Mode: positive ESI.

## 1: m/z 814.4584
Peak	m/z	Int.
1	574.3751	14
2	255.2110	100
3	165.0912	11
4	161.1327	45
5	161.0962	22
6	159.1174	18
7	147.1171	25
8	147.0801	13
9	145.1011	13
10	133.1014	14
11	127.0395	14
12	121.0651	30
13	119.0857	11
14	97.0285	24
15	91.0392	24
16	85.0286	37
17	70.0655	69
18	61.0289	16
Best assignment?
C41H68NO15+; most likely C41H67NO15 as [M+H]+. No structure assigned. Likely class: Steroids and steroid derivatives. Estimated probability 0.71. Retention 5.7 min.
Peak formulas, by exact mass: 574.3751: C33H52NO7+ | 255.2110: C19H27+ | 165.0912: C10H13O2+ | 161.1327: C12H17+ | 161.0962: C11H13O+ | 159.1174: C12H15+ | 147.1171: C11H15+ | 147.0801: C10H11O+ | 145.1011: C11H13+ | 133.1014: C10H13+ | 127.0395: C6H7O3+ | 121.0651: C8H9O+ | 119.0857: C9H11+ | 97.0285: C5H5O2+ | 91.0392: C3H7O3+ | 85.0286: C4H5O2+ | 70.0655: C4H8N+ | 61.0289: C2H5O2+

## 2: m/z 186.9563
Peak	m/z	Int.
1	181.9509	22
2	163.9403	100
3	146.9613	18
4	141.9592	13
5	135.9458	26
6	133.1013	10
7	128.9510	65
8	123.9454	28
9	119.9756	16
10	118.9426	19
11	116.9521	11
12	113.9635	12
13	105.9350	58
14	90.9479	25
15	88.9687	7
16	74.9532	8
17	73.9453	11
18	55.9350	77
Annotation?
Likely inorganic or metal-containing ion. Estimated probability 0.80. Retention 5.5 min.

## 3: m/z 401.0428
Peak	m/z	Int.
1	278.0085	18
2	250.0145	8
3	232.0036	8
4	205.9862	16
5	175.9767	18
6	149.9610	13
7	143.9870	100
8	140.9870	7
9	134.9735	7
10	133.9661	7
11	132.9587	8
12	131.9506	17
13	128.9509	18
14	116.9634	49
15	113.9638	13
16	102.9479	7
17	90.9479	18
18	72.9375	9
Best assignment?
Likely inorganic or metal-containing ion. Estimated probability 0.80. Retention 5.6 min.

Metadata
Instrument: Q Exactive
Run details: method: reverse phase C18, positive ESI, Q Exactive; extract: methanol-water 1:1; material: Pickles
Project: Burger ingredients common human diet
